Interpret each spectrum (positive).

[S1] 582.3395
strong (>30%): 146.0602 [C9H8NO+] 162.0551 [C9H8NO2+] 190.0501 [C10H8NO3+] 208.0607 [C10H10NO4+]
medium (5-30%): 174.0552 [C10H8NO2+] 192.0658 [C10H10NO3+] 357.2784 [C24H37O2+]
weak (<5%): 81.0706 [C6H9+] 95.0861 135.1170 147.1169 161.1326 355.2638 550.3337
What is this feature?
Likely formula C34H47NO7 ([M+H]+, ion C34H48NO7+). Likely class: Steroids and steroid derivatives. A better scan would help confirm this. RT 8.4 min.
Chance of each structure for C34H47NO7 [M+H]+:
- CC(CCC(=O)O)C1CCC2C3C(O)CC4CC(OC(=O)CC5C(=O)Nc6ccccc65)CCC4(C)C3CC(O)C12C (in silico): 0.13
- not listed: 0.87

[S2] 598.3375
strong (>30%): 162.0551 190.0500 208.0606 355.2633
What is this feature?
Candidate ion formulas, none certain: C34H48NO8+, score 0.74; C27H53NO11P+, score 0.14. If C34H48NO8+: assigned ions: 355.2633 C24H35O2+, 208.0606 C10H10NO4+, 190.0500 C10H8NO3+, 162.0551 C9H8NO2+. RT 8.4 min.

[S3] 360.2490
strong (>30%): 360.2527 [C20H35NNaO3+ precursor]
medium (5-30%): 81.0707 [C6H9+] 95.0861 [C7H11+] 109.1017 [C8H13+] 185.0711 213.0662 275.2010 [C18H27O2+ loss of C2H8NNaO] 279.2319 [C18H31O2+ loss of C2H4NNaO] 282.0296 293.2117 [C18H29O3+ loss of C2H6NNa] 307.2268 313.2936 314.1291
weak (<5%): 99.0811 [C6H11O+] 121.1015 [C9H13+] 175.1118 [C12H15O+] 176.1160 264.0181
Best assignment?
Tentative composition C20H35NNaO3+. This ion alone may not settle the call. RT 8.5 min.

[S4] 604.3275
strong (>30%): 214.0477 [C10H9NNaO3+] 604.3244 [C34H47NNaO7+ precursor]
medium (5-30%): 238.2531 [C16H32N+] 286.0686 [C13H13NNaO5+] 413.2669 [C24H38NaO4+] 480.2729 [C27H39NNaO5+]
weak (<5%): 256.2636 336.2301 572.3213
Best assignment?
Tentative composition C34H47NNaO7+. This ion alone may not settle the call. RT 8.5 min.

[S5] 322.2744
strong (>30%): 81.0706 [C6H9+] 93.0705 [C7H9+] 95.0861 [C7H11+] 107.0860 [C8H11+] 109.1016 [C8H13+] 121.1016 [C9H13+] 243.2109 [C18H27+ loss of C2H9NO2] 261.2215 [C18H29O+ loss of C2H7NO] 322.2738 [C20H36NO2+ precursor]
medium (5-30%): 79.0549 [C6H7+] 131.0859 [C10H11+] 135.1171 [C10H15+] 149.1327 [C11H17+] 163.1483 [C12H19+] 173.1330 [C13H17+] 177.1641 [C13H21+] 290.2114 304.2642 [C20H34NO+ loss of H2O]
What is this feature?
Tentatively the lipid NAE 18:3 (C20H35NO2, [M+H]+). RT 8.5 min.

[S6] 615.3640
strong (>30%): 162.0551 [C9H8NO2+] 190.0501 [C10H8NO3+] 208.0607 [C10H10NO4+] 355.2635 [C24H35O2+]
weak (<5%): 337.2526
Best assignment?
Tentative composition C34H51N2O8+. Likely class: Steroids and steroid derivatives. RT 8.5 min.

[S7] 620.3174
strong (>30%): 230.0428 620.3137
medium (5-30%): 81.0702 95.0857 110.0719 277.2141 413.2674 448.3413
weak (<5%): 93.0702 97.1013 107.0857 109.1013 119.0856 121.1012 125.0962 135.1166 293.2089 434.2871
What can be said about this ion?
Fragments with one fitting formula: 95.0857 C7H11+, 81.0702 C6H9+. RT 8.5 min.

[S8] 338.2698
strong (>30%): 320.2588 [C20H34NO2+ loss of H2O]
medium (5-30%): 81.0706 [C6H9+] 95.0862 [C7H11+] 99.0810 [C6H11O+] 151.1119 [C10H15O+] 154.1229 [C9H16NO+] 161.1327 [C12H17+] 208.1334 [C12H18NO2+] 222.1855 [C14H24NO+] 240.1602 [C13H22NO3+ loss of C7H14] 240.1961 [C14H26NO2+ loss of C6H10O] 306.2067 338.2702 [C20H36NO3+ precursor]
weak (<5%): 93.0705 [C7H9+] 107.0860 [C8H11+] 179.1434 259.2059 [C18H27O+ loss of C2H9NO2] 308.2585 [C19H34NO2+ loss of CH2O]
What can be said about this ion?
Tentatively the lipid NAE 18:3;O (C20H35NO3, [M+H]+). RT 8.5 min.

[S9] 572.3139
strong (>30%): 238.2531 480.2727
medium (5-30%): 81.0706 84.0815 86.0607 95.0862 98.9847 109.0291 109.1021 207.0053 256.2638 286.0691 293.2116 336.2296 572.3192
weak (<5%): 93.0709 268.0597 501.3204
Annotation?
Fragments with one fitting formula: 109.1021 C8H13+, 109.0291 C6H5O2+, 95.0862 C7H11+, 86.0607 C4H8NO+, 84.0815 C5H10N+, 81.0706 C6H9+. RT 8.5 min.

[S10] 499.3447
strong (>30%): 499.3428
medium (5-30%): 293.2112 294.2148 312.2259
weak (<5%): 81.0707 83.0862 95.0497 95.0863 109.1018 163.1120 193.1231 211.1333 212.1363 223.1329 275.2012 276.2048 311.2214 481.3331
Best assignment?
Neutral losses: H2O to 481.3331. Fragments with one fitting formula: 109.1018 C8H13+, 95.0863 C7H11+, 95.0497 C6H7O+, 83.0862 C6H11+, 81.0707 C6H9+. RT 8.5 min.

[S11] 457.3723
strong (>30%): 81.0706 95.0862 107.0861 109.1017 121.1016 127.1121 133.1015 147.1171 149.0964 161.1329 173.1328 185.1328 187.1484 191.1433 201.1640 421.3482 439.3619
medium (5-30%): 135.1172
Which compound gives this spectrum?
Candidate ion formulas, none certain: C27H53O3S+, score 0.33. Neutral losses: H2O to 439.3619. Fragments with one fitting formula: 173.1328 C13H17+, 161.1329 C12H17+, 147.1171 C11H15+, 135.1172 C10H15+, 133.1015 C10H13+, 127.1121 C8H15O+, 121.1016 C9H13+, 109.1017 C8H13+, 107.0861 C8H11+, 95.0862 C7H11+, 81.0706 C6H9+. RT 8.5 min.

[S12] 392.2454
strong (>30%): 81.0706 [C6H9+] 95.0861 [C7H11+] 109.1016 [C8H13+] 275.2007 [C18H27O2+] 293.2113 [C18H29O3+ loss of CH9NO2S] 293.2475 [C19H33O2+ loss of H5NO3S] 325.2375 [C19H33O4+ loss of H5NOS]
medium (5-30%): 93.0705 [C7H9+] 107.0860 [C8H11+] 121.1015 [C9H13+] 123.1172 [C9H15+] 135.1170 [C10H15+] 137.1327 [C10H17+] 159.1170 [C12H15+] 173.1323 [C13H17+] 243.2110 [C18H27+] 261.2214 [C18H29O+] 307.2269 [C19H31O3+ loss of H7NO2S]
Identity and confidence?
Tentative composition C19H38NO5S+. A better scan would help confirm this. RT 8.6 min.

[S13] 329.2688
strong (>30%): 81.0706 [C6H9+] 95.0862 [C7H11+] 109.1017 [C8H13+] 121.1015 [C9H13+] 123.1172 [C9H15+]
medium (5-30%): 83.0862 [C6H11+] 93.0705 [C7H9+] 97.1018 [C7H13+] 107.0861 [C8H11+] 119.0860 [C9H11+] 133.1016 [C10H13+] 135.1171 [C10H15+] 147.1171 [C11H15+] 161.1327 [C12H17+] 243.2110 [C18H27+ loss of CH10O4] 261.2216 [C18H29O+ loss of CH8O3] 279.1960 279.2318 [C18H31O2+ loss of CH6O2]
Best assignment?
Tentatively the lipid FA 18:1;O2 methyl ester (C19H36O4, [M+H]+). RT 8.6 min.

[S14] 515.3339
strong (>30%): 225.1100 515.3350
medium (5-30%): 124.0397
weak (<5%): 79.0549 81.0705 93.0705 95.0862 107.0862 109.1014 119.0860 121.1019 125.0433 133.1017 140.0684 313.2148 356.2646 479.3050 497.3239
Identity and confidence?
Neutral losses: H2O to 497.3239. Fragments with one fitting formula: 124.0397 C6H6NO2+, 95.0862 C7H11+, 93.0705 C7H9+. RT 8.6 min.

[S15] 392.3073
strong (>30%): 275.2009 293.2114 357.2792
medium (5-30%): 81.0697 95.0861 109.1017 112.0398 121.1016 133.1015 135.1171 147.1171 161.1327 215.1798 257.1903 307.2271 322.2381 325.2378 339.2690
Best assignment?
Fragments with one fitting formula: 161.1327 C12H17+, 147.1171 C11H15+, 135.1171 C10H15+, 133.1015 C10H13+, 121.1016 C9H13+, 112.0398 C5H6NO2+, 109.1017 C8H13+, 95.0861 C7H11+, 81.0697 C6H9+. RT 8.6 min.

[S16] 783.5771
strong (>30%): 355.2635 [C24H35O2+] 357.2790 [C24H37O2+]
medium (5-30%): 135.1170 [C10H15+] 161.1326 [C12H17+] 195.1382 [C12H19O2+] 215.1797 [C16H23+] 221.1538 [C14H21O2+] 243.2108 [C18H27+] 247.1694 [C16H23O2+] 321.2577 [C24H33+] 337.2529 [C24H33O+] 339.2683 [C24H35O+] 373.2741 [C24H37O3+]
weak (<5%): 121.1015 [C9H13+] 147.1170 [C11H15+] 175.1484 [C13H19+] 261.1852 [C17H25O2+] 356.2669
Identity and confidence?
Tentative composition C48H79O8+. RT 8.7 min.
Chance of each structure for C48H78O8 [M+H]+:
- CC(CCC(=O)O)C1CCC2C3C(O)CC4CC(OC(=O)CCC(C)C5CCC6C7C(O)CC8CC(O)CCC8(C)C7CC(O)C56C)CCC4(C)C3CCC12C: 0.08
- CC(CCC(=O)OC1CCC2(C)C(C1)CC(O)C1C2CC(O)C2(C)C(C(C)CCC(=O)O)CCC12)C1CCC2C3CCC4CC(O)CCC4(C)C3CC(O)C12C: 0.03
- not listed: 0.89

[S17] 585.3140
strong (>30%): 145.0609 [C5H9N2O3+] 413.3014
medium (5-30%): 88.0399 [C3H6NO2+] 106.0504 [C3H8NO3+] 116.0346 [C4H6NO3+] 173.0212 [C3H10O6P+] 395.2908 [C22H39N2O4+]
weak (<5%): 98.9847 [H4O4P+] 187.0715 [C7H11N2O4+] 242.0426 260.0531
Best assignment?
Likely formula C25H49N2O11P ([M+H]+, ion C25H50N2O11P+). Likely class: Carboxylic acids and derivatives. RT 8.7 min.
Chance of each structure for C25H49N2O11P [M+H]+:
- CC(C)CCCCCCCCCCCC(O)CC(=O)NCC(=O)NC(COP(=O)(O)OCC(O)CO)C(=O)O (in silico): 0.15
- not listed: 0.85

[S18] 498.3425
strong (>30%): 293.2114 [C18H29O3+] 311.2220 [C18H31O4+]
medium (5-30%): 81.0706 [C6H9+] 93.0704 [C7H9+] 95.0862 [C7H11+] 99.0810 [C6H11O+] 109.1017 [C8H13+] 137.0961 [C9H13O+] 139.1120 [C9H15O+] 151.1120 [C10H15O+] 155.1069 [C9H15O2+] 159.1173 [C12H15+] 165.1276 [C11H17O+] 173.1176 [C9H17O3+] 177.1276 [C12H17O+] 195.0033 195.1383 [C12H19O2+] 275.2009 [C18H27O2+]
Which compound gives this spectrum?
Tentative composition C27H48NO7+. RT 8.7 min.

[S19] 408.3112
strong (>30%): 337.2528 [C24H33O+ loss of H9NO3] 355.2634 [C24H35O2+ loss of 2 H2O + NH3] 373.2739 [C24H37O3+ loss of H2O + NH3]
medium (5-30%): 213.1639 [C16H21+] 319.2421 [C24H31+ loss of H11NO4] 408.3110 [C24H42NO4+ precursor]
weak (<5%): 107.0859 121.1015 145.1013 147.1170 159.1170 [C12H15+] 199.1481 211.1483 227.1793 229.1589 241.1588 285.2213 313.2161
What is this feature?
Tentatively 7alpha-hydroxy-3-oxo-5beta-cholan-24-oate, CC(CCC(=O)O)C1CCC2C3C(O)CC4CC(=O)CCC4(C)C3CCC12C or a related isomer (C24H38O4, [M+NH4]+). Likely class: Steroids and steroid derivatives. RT 8.7 min.
Chance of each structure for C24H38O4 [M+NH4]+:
- Apocholic acid, CC(CCC(=O)O)C1CCC2=C3CCC4CC(O)CCC4(C)C3CC(O)C21C: 0.30
- 7alpha-hydroxy-3-oxo-5beta-cholan-24-oate, CC(CCC(=O)O)C1CCC2C3C(O)CC4CC(=O)CCC4(C)C3CCC12C: 0.12
- not listed: 0.58

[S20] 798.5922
strong (>30%): 337.2530 [C24H33O+] 355.2635 [C24H35O2+] 373.2741 [C24H37O3+] 406.2956 [C24H40NO4+] 408.3103 [C24H42NO4+]
medium (5-30%): 282.2791 [C18H36NO+] 319.2419 [C24H31+] 360.2895 [C23H38NO2+] 407.2990
weak (<5%): 149.0601 161.0598 193.0496 [C10H9O4+] 213.1635 285.2219 313.2164 343.2629 361.2927 362.3030
What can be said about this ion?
Tentatively 7alpha-hydroxy-3-oxo-5beta-cholan-24-oate, CC(CCC(=O)O)C1CCC2C3C(O)CC4CC(=O)CCC4(C)C3CCC12C or a related isomer (C24H38O4, [2M+NH4]+). This ion alone may not settle the call. RT 8.7 min.

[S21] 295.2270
strong (>30%): 81.0706 [C6H9+] 93.0705 [C7H9+] 95.0861 [C7H11+] 107.0861 [C8H11+] 151.1119 [C10H15O+] 277.2165 [C18H29O2+ loss of H2O] 295.2273 [C18H31O3+ precursor]
medium (5-30%): 79.0550 [C6H7+] 83.0862 [C6H11+] 97.1018 [C7H13+] 99.0810 [C6H11O+] 109.1017 [C8H13+] 121.1015 [C9H13+] 125.0963 [C8H13O+] 133.1015 [C10H13+] 135.1171 [C10H15+] 147.1170 [C11H15+] 259.2058 [C18H27O+ loss of 2 H2O]
Which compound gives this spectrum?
Likely formula C18H30O3 ([M+H]+, ion C18H31O3+). Likely class: Fatty Acyls. RT 8.7 min.

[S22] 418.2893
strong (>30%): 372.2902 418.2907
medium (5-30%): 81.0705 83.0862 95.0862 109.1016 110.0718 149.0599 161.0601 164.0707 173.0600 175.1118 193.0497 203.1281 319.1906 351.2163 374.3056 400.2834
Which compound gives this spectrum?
Fragments with one fitting formula: 109.1016 C8H13+, 95.0862 C7H11+, 83.0862 C6H11+, 81.0705 C6H9+. RT 8.7 min.

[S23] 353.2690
strong (>30%): 81.0706 [C6H9+] 93.0705 [C7H9+] 95.0862 [C7H11+] 107.0860 [C8H11+] 109.1017 [C8H13+] 121.1016 [C9H13+] 135.1170 [C10H15+] 149.1328 [C11H17+] 243.2111 [C18H27+] 261.2216 [C18H29O+ loss of C3H8O3] 305.2953 335.3083
medium (5-30%): 79.0550 [C6H7+] 131.0858 [C10H11+] 145.1014 [C11H13+] 159.1170 [C12H15+] 163.1483 [C12H19+] 173.1327 [C13H17+]
What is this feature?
Tentatively the lipid MG 18:3 (C21H36O4, [M+H]+). RT 8.8 min.

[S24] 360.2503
strong (>30%): 360.2516 [C20H35NNaO3+ precursor]
medium (5-30%): 80.0502 [C5H6N+] 109.1017 [C8H13+] 125.0965 [C8H13O+] 173.1176 [C9H17O3+] 268.2639 [C17H34NO+ loss of C3HNaO2]
weak (<5%): 81.0705 [C6H9+] 83.0861 [C6H11+] 95.0862 [C7H11+] 97.1018 [C7H13+] 105.0375 107.0859 [C8H11+] 133.1014 [C10H13+] 137.0602 [C8H9O2+] 151.1120 [C10H15O+] 155.1067 [C9H15O2+] 203.1280 296.2953
What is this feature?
Tentatively the lipid NAE 18:3;O (C20H35NO3, [M+Na]+). This ion alone may not settle the call. RT 8.8 min.

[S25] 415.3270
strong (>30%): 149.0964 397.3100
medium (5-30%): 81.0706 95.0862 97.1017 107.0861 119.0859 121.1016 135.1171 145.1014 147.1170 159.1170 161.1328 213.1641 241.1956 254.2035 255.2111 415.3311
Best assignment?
Fragments with one fitting formula: 161.1328 C12H17+, 159.1170 C12H15+, 147.1170 C11H15+, 145.1014 C11H13+, 135.1171 C10H15+, 121.1016 C9H13+, 119.0859 C9H11+, 107.0861 C8H11+, 97.1017 C7H13+, 95.0862 C7H11+, 81.0706 C6H9+. RT 8.8 min.

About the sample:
Species: Mus musculus
Acquired on: Q Exactive
Preparation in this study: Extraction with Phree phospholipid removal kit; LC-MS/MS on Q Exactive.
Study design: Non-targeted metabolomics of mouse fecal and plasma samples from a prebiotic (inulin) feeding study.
Material: feces
Treatment: inulin prebiotic
Extract: Phree phospholipid removal kit
Study: Plasma and Fecal Samples
Repository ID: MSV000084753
